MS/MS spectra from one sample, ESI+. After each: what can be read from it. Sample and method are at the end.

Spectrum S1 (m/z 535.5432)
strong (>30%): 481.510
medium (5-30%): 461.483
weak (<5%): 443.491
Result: Tentative composition C36H71O2+. A better scan would help confirm this. RT 25.9 min.

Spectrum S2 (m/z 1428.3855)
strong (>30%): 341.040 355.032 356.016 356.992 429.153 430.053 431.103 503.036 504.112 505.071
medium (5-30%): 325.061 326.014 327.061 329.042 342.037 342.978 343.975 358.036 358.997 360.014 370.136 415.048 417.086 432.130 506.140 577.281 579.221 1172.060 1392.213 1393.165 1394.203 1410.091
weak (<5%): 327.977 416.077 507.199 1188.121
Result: Reads as siloxane background ion. A better scan would help confirm this. (p = 0.93). RT 26.5 min.

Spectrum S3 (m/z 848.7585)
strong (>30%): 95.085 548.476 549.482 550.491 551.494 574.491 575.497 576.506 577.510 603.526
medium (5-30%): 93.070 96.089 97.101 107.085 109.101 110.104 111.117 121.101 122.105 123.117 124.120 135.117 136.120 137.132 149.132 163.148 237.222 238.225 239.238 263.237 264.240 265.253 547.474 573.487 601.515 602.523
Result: Composition C53H100NO6+; not identified further. What was isolated is the M+2 isotope of that ion. RT 27.1 min.

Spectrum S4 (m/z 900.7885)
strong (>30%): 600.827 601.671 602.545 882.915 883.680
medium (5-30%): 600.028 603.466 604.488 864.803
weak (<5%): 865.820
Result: Tentative composition C57H104NO6+. What was isolated is the M+2 isotope of that ion. RT 27.1 min.

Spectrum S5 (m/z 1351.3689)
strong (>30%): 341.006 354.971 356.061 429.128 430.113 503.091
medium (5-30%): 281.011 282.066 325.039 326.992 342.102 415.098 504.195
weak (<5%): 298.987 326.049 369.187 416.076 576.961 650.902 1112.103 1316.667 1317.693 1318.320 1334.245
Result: Reads as siloxane background ion. A better scan would help confirm this. (p = 0.93). RT 26.4 min.

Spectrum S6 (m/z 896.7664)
strong (>30%): 599.521 879.765 [C57H101NO5+•]
medium (5-30%): 550.549 597.616 [C39H81O3+] 601.509 [C38H67NO4+•] 861.761 880.621
weak (<5%): 551.532
Result: Tentative composition C57H102NO6+. (p = 0.74). RT 26.7 min.

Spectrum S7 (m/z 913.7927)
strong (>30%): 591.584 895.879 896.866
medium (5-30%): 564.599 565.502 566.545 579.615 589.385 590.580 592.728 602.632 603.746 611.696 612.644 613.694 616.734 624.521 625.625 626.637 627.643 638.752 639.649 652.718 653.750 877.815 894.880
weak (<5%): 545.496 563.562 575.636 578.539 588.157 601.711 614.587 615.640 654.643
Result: Tentative composition C57H105N2O6+. This ion alone may not settle the call. RT 27.1 min.

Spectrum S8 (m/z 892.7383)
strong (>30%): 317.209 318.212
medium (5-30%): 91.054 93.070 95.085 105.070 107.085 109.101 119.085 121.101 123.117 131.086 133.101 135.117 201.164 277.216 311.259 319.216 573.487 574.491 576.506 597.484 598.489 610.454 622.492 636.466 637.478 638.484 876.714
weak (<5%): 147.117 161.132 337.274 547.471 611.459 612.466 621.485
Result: Tentative composition C57H98NO6+. A better scan would help confirm this. RT 26.1 min.

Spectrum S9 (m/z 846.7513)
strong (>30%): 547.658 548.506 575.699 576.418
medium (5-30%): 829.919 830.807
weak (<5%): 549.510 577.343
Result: Composition C53H100NO6+; not identified further. A better scan would help confirm this. RT 27.0 min.

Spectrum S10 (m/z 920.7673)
strong (>30%): 599.546 601.484 [C38H65O5+] 903.752
medium (5-30%): 573.501 [C41H65O+] 621.468 623.503 [C41H67O4+] 625.517 [C41H69O4+] 885.720
weak (<5%): 285.181 317.227 337.298 339.339 575.494 597.518 603.503 647.497 920.757
Result: Tentative composition C59H102NO6+. (p = 0.81). RT 26.6 min.

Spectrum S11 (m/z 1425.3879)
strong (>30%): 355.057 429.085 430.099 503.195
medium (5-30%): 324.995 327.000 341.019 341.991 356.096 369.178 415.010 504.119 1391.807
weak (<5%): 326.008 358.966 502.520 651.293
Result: Reads as siloxane background ion. A better scan would help confirm this. (p = 0.93). RT 26.7 min.

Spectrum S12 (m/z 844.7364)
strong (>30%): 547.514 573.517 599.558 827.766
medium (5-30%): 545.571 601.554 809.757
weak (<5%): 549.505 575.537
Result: Composition C53H98NO6+; not identified further. A better scan would help confirm this. RT 26.6 min.

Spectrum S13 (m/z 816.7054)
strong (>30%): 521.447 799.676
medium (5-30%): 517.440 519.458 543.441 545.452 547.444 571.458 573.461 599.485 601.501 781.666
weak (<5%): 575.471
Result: Composition C51H94NO6+; not identified further. RT 26.1 min.

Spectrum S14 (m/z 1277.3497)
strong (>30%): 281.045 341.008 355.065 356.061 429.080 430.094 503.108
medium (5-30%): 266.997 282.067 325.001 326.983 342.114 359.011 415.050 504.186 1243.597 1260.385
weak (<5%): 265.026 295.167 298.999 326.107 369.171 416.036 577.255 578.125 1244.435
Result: Reads as siloxane background ion. A better scan would help confirm this. (p = 0.93). RT 26.0 min.

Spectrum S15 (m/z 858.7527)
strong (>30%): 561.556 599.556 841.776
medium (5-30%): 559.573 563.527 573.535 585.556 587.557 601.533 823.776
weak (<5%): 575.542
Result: Tentative composition C54H100NO6+. RT 26.9 min.

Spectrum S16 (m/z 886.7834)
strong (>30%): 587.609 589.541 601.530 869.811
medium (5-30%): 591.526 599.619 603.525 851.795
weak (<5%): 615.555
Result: Composition C56H104NO6+; not identified further. RT 27.3 min.

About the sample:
Organism: Homo sapiens
Study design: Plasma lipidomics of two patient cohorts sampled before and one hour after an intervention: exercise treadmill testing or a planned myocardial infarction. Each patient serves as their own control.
Sample metadata: extract: modified Folch chloroform/methanol; method: LC-MS positive mode, Orbitrap Velos, CSH column; material: plasma
Title: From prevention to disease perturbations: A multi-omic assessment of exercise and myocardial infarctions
